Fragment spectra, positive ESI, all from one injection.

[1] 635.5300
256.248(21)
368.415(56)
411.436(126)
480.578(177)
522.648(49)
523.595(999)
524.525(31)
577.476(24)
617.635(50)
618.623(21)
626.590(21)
Likely inorganic or metal-containing ion. This scan alone may not settle the call. Estimated probability 0.78. Elutes at 29.6 min.

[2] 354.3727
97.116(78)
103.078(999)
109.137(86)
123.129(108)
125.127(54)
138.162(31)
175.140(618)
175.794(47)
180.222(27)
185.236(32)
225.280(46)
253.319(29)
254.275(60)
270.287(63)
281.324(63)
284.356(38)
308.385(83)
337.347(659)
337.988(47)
Tentative composition C23H48NO+. This scan alone may not settle the call. Much of the strong signal is not assigned to this ion. Elutes at 29.7 min.

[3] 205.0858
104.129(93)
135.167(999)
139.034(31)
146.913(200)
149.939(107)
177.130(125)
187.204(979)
Tentative composition C12H13O3+. This scan alone may not settle the call. Much of the strong signal is not assigned to this ion. Elutes at 29.7 min.

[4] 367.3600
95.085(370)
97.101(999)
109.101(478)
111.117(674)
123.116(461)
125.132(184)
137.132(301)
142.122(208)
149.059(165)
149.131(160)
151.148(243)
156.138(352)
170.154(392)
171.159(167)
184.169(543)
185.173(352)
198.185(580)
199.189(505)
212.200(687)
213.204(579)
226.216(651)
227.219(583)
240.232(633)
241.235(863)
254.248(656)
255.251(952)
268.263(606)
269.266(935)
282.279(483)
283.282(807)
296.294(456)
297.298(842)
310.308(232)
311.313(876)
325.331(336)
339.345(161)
By mass alone: 151.148 C11H19+, 149.131 C11H17+, 137.132 C10H17+, 125.132 C9H17+, 123.116 C9H15+, 111.117 C8H15+, 109.101 C8H13+, 97.101 C7H13+, 95.085 C7H11+. Elutes at 29.7 min.

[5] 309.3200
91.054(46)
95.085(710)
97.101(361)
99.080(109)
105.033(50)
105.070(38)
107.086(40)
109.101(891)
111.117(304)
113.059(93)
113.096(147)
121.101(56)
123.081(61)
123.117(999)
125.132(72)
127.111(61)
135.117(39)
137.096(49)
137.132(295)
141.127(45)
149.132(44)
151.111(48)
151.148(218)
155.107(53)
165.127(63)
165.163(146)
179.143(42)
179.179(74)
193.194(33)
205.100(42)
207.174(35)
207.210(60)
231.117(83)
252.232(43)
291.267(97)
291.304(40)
By mass alone: 109.101 C8H13+, 97.101 C7H13+, 95.085 C7H11+. Elutes at 29.7 min.

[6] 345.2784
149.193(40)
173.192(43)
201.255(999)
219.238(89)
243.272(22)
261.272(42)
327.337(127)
Tentative composition C23H37O2+. This scan alone may not settle the call. Much of the strong signal is not assigned to this ion. Elutes at 29.8 min.

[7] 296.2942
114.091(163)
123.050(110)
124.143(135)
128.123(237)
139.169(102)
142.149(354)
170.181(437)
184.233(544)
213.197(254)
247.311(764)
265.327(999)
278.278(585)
Ion formula C19H38NO+; adduct and structure open. This scan alone may not settle the call. Much of the strong signal is not assigned to this ion. Elutes at 29.8 min.

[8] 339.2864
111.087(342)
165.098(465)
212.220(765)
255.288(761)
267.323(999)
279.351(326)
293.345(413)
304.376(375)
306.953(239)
Tentative composition C21H39O3+. This scan alone may not settle the call. Much of the strong signal is not assigned to this ion. Elutes at 29.9 min.

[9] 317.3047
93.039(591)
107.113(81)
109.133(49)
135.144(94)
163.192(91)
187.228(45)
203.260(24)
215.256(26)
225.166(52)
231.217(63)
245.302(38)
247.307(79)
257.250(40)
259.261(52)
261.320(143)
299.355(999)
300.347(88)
Tentative composition C19H41O3+. This scan alone may not settle the call. Much of the strong signal is not assigned to this ion. Elutes at 29.9 min.

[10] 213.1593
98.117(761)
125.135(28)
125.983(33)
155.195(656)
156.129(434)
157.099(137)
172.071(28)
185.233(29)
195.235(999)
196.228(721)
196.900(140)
Ion formula C11H21N2O2+; adduct and structure open. This scan alone may not settle the call. Much of the strong signal is not assigned to this ion. Elutes at 29.9 min.

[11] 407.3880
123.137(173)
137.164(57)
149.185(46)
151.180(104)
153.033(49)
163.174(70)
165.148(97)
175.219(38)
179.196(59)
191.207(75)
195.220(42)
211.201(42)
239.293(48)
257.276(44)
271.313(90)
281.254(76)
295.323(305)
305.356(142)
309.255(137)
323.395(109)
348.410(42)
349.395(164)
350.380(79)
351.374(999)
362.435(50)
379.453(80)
Tentative composition C27H51O2+. This scan alone may not settle the call. Much of the strong signal is not assigned to this ion. Elutes at 30.0 min.

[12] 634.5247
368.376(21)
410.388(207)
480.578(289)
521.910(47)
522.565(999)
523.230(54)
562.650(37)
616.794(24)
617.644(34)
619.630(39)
Likely inorganic or metal-containing ion. Estimated probability 0.80. Elutes at 30.1 min.

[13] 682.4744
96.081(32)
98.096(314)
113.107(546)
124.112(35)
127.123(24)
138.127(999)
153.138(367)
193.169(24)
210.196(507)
By mass alone: 153.138 C9H17N2+, 138.127 C9H16N+, 113.107 C6H13N2+, 98.096 C6H12N+. Elutes at 30.2 min.

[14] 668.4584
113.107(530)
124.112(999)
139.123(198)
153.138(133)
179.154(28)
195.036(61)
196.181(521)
By mass alone: 153.138 C9H17N2+, 139.123 C8H15N2+, 124.112 C8H14N+, 113.107 C6H13N2+. Candidate ion formulas, none certain: C34H62N5O8+, score 0.10. Elutes at 30.2 min.

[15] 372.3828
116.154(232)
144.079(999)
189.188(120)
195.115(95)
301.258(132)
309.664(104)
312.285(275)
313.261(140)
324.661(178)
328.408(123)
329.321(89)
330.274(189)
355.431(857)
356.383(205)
Tentative composition C23H50NO2+. Much of the strong signal is not assigned to this ion. Elutes at 30.3 min.

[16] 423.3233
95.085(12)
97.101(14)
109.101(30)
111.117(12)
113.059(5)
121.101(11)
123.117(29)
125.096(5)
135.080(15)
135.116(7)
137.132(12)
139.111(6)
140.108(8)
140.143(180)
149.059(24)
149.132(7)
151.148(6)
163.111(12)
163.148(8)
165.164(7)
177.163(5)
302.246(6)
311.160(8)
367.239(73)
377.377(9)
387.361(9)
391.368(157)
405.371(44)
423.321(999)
Tentative composition C27H44NaO2+. This ion alone may not settle the call. Elutes at 30.4 min.

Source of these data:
Source: Homo sapiens
Instrument: LTQ Orbitrap Velos
Material: primary human airway epithelial cells
Treatment: icMERS-CoV infection
Method: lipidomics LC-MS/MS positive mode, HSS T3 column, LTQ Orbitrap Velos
Time: 48 h
Project: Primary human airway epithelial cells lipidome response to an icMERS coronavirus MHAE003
